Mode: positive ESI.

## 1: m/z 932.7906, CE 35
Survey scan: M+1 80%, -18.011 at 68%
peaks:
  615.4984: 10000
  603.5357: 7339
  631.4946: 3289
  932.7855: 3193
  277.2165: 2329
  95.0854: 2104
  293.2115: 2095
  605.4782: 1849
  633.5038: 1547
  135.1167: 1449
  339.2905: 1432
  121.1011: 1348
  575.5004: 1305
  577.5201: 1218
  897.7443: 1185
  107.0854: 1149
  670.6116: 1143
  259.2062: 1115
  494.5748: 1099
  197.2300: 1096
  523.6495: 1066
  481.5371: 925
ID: Tentative composition C57H106NO8+. Elutes at 10.0 min.
Peak formulas, by exact mass: 95.0854 = C7H11+; 107.0854 = C8H11+; 121.1011 = C9H13+; 135.1167 = C10H15+; 259.2062 = C18H27O+; 277.2165 = C18H29O2+; 293.2115 = C18H29O3+; 339.2905 = C24H37N+•; 575.5004 = C37H67O4+; 577.5201 = C37H69O4+; 603.5357 = C39H71O4+; 605.4782 = C37H65O6+; 615.4984 = C39H67O5+; 631.4946 = C39H67O6+; 670.6116 = C44H80NO3+; 932.7855 = C57H106NO8+ precursor

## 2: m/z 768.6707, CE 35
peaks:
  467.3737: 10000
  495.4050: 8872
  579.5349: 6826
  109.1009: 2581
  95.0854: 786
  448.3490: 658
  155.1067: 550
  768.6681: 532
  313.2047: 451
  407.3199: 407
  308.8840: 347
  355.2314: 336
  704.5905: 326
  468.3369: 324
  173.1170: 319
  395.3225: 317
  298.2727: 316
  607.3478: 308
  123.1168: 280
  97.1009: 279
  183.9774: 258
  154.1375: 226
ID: Tentative composition C46H90NO7+. Elutes at 10.0 min.
Peak formulas, by exact mass: 95.0854 = C7H11+; 109.1009 = C8H13+; 155.1067 = C9H15O2+; 467.3737 = C28H51O5+; 495.4050 = C30H55O5+; 579.5349 = C37H71O4+; 768.6681 = C46H90NO7+ precursor

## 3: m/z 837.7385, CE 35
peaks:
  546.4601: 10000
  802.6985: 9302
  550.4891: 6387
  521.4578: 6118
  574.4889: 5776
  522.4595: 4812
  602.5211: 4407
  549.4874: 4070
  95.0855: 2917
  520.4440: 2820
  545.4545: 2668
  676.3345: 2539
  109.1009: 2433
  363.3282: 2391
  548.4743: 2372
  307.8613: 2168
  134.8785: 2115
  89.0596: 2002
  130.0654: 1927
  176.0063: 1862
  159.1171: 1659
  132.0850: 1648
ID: Tentative composition C51H98NO7+. The selected precursor is its M+1 isotope peak. Elutes at 10.0 min.

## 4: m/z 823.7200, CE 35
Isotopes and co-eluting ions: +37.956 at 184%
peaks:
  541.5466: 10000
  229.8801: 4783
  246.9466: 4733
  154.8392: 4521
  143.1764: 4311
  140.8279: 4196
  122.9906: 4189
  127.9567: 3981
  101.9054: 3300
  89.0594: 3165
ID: Tentative composition C50H96NO7+. The selected precursor is its M+1 isotope peak. Elutes at 10.0 min.

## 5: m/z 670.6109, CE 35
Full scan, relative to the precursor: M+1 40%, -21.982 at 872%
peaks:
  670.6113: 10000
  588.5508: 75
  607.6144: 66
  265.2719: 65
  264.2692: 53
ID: Tentative composition C42H81NNaO3+. This ion alone may not settle the call. Elutes at 10.0 min.

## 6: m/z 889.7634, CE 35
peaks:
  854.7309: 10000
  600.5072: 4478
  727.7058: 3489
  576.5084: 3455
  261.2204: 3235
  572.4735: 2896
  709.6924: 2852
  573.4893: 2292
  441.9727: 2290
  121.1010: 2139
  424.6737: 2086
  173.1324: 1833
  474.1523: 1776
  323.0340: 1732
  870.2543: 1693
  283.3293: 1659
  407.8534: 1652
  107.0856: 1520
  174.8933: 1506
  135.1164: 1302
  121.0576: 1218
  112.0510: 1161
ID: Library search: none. Formula: undetermined. Small ions: 173.1324 C13H17+, 135.1164 C10H15+, 121.1010 C9H13+, 107.0856 C8H11+. Elutes at 10.0 min.

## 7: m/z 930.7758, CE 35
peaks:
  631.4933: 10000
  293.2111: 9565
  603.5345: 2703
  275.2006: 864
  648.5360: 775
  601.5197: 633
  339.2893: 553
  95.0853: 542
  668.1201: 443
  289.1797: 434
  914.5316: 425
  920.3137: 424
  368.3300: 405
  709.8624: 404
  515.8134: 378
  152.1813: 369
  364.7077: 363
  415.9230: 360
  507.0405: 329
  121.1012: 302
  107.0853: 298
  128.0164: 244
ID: Likely formula C57H100O8 ([M+NH4]+, ion C57H104NO8+). Likely class: Glycerolipids. Confidence 0.96. Elutes at 10.0 min.
Peak formulas, by exact mass: 95.0853 = C7H11+; 275.2006 = C18H27O2+; 289.1797 = C18H25O3+; 293.2111 = C18H29O3+; 339.2893 = C21H39O3+; 368.3300 = C26H42N+; 601.5197 = C39H69O4+; 603.5345 = C39H71O4+; 631.4933 = C39H67O6+

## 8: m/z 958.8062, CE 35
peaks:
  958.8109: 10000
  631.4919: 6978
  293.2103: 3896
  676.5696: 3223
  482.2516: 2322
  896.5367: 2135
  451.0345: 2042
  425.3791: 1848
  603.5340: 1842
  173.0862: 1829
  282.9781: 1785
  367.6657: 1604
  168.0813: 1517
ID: Tentative composition C59H108NO8+. A better scan would help confirm this. Confidence 0.85. Elutes at 10.0 min.
Peak formulas, by exact mass: 168.0813 = C12H10N+; 293.2103 = C18H29O3+; 603.5340 = C39H71O4+; 631.4919 = C39H67O6+; 676.5696 = C38H78NO8+; 958.8109 = C59H108NO8+ precursor

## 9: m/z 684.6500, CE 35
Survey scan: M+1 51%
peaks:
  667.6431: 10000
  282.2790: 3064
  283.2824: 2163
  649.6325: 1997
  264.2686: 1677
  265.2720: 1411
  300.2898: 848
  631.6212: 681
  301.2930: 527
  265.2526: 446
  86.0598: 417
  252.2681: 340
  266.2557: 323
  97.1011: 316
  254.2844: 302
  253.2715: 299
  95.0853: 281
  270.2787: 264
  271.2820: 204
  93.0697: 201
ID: Ion formula C42H86NO5+; adduct and structure open. Elutes at 10.0 min.

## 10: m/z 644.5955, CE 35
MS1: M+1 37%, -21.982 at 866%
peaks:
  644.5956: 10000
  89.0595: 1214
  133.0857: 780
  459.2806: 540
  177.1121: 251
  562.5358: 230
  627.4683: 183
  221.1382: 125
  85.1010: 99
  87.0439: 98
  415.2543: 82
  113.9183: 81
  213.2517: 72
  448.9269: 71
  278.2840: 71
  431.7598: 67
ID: A weak lead: Cer 40:1;O2, C40H79NO3, [M+Na]+. This ion alone may not settle the call. Confidence 0.51. Elutes at 10.0 min.
Peak formulas, by exact mass: 85.1010 = C6H13+; 87.0439 = C4H7O2+; 278.2840 = C19H36N+; 644.5956 = C40H79NNaO3+ precursor

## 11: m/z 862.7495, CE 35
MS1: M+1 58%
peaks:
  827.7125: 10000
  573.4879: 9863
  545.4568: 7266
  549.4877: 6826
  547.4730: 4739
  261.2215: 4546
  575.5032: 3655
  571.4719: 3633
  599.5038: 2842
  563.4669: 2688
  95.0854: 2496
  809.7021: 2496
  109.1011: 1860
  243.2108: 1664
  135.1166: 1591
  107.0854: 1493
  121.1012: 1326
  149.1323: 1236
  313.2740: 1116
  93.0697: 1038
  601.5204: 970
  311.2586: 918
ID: Likely formula C53H96O7 ([M+NH4]+, ion C53H100NO7+). Confidence 0.95. Elutes at 10.0 min.
Peak formulas, by exact mass: 93.0697 = C7H9+; 95.0854 = C7H11+; 107.0854 = C8H11+; 109.1011 = C8H13+; 121.1012 = C9H13+; 135.1166 = C10H15+; 149.1323 = C11H17+; 243.2108 = C18H27+; 261.2215 = C18H29O+; 311.2586 = C19H35O3+; 313.2740 = C19H37O3+; 545.4568 = C35H61O4+; 547.4730 = C35H63O4+; 549.4877 = C35H65O4+; 563.4669 = C35H63O5+; 573.4879 = C37H65O4+; 575.5032 = C37H67O4+; 601.5204 = C39H69O4+; 809.7021 = C53H93O5+ (2 H2O + NH3 lost); 827.7125 = C53H95O6+ (H2O + NH3 lost)

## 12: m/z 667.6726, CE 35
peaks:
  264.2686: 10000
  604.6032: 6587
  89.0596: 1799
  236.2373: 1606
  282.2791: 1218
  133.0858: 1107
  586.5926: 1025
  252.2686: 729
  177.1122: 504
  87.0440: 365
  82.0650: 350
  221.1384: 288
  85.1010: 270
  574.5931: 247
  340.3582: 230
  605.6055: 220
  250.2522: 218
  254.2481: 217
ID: A weak lead: Cer 42:1;O2, C42H83NO3, [M+NH4]+. Confidence 0.90. The spectrum may be mixed. Elutes at 10.0 min.
Peak formulas, by exact mass: 236.2373 = C16H30N+; 252.2686 = C17H34N+; 264.2686 = C18H34N+; 282.2791 = C18H36NO+; 586.5926 = C40H76NO+ (C2H11NO2 lost); 604.6032 = C40H78NO2+ (C2H9NO lost)

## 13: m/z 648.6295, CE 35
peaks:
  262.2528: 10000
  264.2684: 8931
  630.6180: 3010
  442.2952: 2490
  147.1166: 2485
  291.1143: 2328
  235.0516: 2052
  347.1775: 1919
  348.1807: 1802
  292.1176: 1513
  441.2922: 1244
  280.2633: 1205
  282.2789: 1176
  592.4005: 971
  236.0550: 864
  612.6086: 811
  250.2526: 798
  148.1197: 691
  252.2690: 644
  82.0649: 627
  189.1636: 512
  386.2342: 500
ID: A weak lead: Cer 42:2;O2, C42H81NO3, [M+H]+. Confidence 0.65. The spectrum may be mixed. Elutes at 10.0 min.
Peak formulas, by exact mass: 82.0649 = C5H8N+; 147.1166 = C11H15+; 189.1636 = C14H21+; 250.2526 = C17H32N+; 252.2690 = C17H34N+; 262.2528 = C18H32N+; 264.2684 = C18H34N+; 280.2633 = C18H34NO+; 282.2789 = C18H36NO+; 612.6086 = C42H78NO+ (2 H2O lost); 630.6180 = C42H80NO2+ (H2O lost)

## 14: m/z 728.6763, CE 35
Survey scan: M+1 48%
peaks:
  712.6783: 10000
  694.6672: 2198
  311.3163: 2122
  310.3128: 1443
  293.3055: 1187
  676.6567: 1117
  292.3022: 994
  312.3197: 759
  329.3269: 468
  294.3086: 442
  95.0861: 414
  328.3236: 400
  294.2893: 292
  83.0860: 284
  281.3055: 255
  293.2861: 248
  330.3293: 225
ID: Tentative composition C44H90NO6+. A better scan would help confirm this. Elutes at 10.0 min.

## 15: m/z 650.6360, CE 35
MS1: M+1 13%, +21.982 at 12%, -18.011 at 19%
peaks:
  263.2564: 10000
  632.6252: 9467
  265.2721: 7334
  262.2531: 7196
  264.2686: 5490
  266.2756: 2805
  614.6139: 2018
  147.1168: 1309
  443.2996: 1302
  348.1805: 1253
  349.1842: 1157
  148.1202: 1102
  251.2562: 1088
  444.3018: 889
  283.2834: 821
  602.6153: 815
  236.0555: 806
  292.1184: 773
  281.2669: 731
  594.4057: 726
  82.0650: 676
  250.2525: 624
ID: Tentative composition C42H82NO3+. The selected precursor is its M+2 isotope peak. Elutes at 10.0 min.

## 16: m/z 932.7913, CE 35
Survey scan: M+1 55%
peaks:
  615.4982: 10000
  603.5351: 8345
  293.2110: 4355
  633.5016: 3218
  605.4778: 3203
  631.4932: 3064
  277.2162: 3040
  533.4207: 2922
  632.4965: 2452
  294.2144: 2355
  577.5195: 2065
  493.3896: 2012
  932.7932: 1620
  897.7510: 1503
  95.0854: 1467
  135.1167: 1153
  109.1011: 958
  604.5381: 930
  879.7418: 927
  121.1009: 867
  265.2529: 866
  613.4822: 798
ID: Likely formula C57H102O8 ([M+NH4]+, ion C57H106NO8+). Likely class: Glycerolipids. Confidence 0.86. Elutes at 10.0 min.
Peak formulas, by exact mass: 95.0854 = C7H11+; 109.1011 = C8H13+; 121.1009 = C9H13+; 135.1167 = C10H15+; 265.2529 = C18H33O+; 277.2162 = C18H29O2+; 293.2110 = C18H29O3+; 493.3896 = C30H53O5+; 533.4207 = C33H57O5+; 577.5195 = C37H69O4+; 603.5351 = C39H71O4+; 605.4778 = C37H65O6+; 615.4982 = C39H67O5+; 631.4932 = C39H67O6+; 879.7418 = C57H99O6+ (2 H2O + NH3 lost); 897.7510 = C57H101O7+ (H2O + NH3 lost); 932.7932 = C57H106NO8+ precursor

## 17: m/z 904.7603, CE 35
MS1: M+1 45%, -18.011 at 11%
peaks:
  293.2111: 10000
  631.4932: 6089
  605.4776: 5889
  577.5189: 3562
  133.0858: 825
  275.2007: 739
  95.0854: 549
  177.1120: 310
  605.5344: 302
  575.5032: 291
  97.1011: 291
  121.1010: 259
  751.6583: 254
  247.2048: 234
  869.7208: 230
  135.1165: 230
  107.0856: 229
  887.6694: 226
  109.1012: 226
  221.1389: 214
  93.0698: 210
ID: Tentative composition C55H102NO8+. Elutes at 10.0 min.
Peak formulas, by exact mass: 95.0854 = C7H11+; 275.2007 = C18H27O2+; 293.2111 = C18H29O3+; 577.5189 = C37H69O4+; 605.4776 = C37H65O6+; 631.4932 = C39H67O6+

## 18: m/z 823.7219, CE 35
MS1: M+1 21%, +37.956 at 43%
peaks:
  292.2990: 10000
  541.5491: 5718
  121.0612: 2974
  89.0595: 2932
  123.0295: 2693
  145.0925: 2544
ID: A weak lead: HexCer 44:1;O2, C50H97NO8, [M+H-H2O]+. The selected precursor is its M+1 isotope peak. Confidence 0.66. Elutes at 10.0 min.

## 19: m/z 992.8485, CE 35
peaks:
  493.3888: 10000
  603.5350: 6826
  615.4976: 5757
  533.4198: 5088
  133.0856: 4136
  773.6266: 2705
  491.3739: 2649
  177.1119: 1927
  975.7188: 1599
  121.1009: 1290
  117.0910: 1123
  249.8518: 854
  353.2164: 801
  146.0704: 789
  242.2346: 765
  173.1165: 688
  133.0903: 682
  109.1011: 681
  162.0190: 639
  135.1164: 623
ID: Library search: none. Formula: undetermined. Small ions: 135.1164 C10H15+, 121.1009 C9H13+, 117.0910 C6H13O2+, 109.1011 C8H13+. The spectrum may be mixed. Elutes at 10.0 min.

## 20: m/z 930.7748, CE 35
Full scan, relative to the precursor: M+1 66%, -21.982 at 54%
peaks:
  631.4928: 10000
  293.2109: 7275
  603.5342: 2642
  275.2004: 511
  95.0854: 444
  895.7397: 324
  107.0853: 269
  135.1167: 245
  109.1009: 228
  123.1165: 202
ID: Likely formula C57H100O8 ([M+NH4]+, ion C57H104NO8+). Likely class: Glycerolipids. Confidence 0.97. Elutes at 10.0 min.
Peak formulas, by exact mass: 95.0854 = C7H11+; 275.2004 = C18H27O2+; 293.2109 = C18H29O3+; 603.5342 = C39H71O4+; 631.4928 = C39H67O6+

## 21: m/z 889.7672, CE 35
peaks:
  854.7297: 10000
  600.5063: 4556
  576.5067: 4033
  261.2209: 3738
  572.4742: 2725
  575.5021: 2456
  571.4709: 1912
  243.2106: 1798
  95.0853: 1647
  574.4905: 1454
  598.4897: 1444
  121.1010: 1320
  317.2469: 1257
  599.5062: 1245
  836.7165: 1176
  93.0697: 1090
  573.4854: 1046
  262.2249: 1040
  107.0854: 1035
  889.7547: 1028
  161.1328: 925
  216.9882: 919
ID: Ion formula C55H102NO7+; adduct and structure open. The selected precursor is its M+1 isotope peak. Elutes at 10.0 min.

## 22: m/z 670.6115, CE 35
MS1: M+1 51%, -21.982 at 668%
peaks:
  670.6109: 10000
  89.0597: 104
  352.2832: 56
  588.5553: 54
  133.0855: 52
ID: A weak lead: Cer 42:2;O2, C42H81NO3, [M+Na]+. This ion alone may not settle the call. Confidence 0.61. Elutes at 10.0 min.

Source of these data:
Species: Homo sapiens
Instrument: Obitrap ID-X Tribrid
This injection: clinical group: deceased body donor; decomposition stage: Skeletonised; time: 834 days post-mortem; method: reversed-phase C18, positive ESI, lipidomics; material: tibial bone
Data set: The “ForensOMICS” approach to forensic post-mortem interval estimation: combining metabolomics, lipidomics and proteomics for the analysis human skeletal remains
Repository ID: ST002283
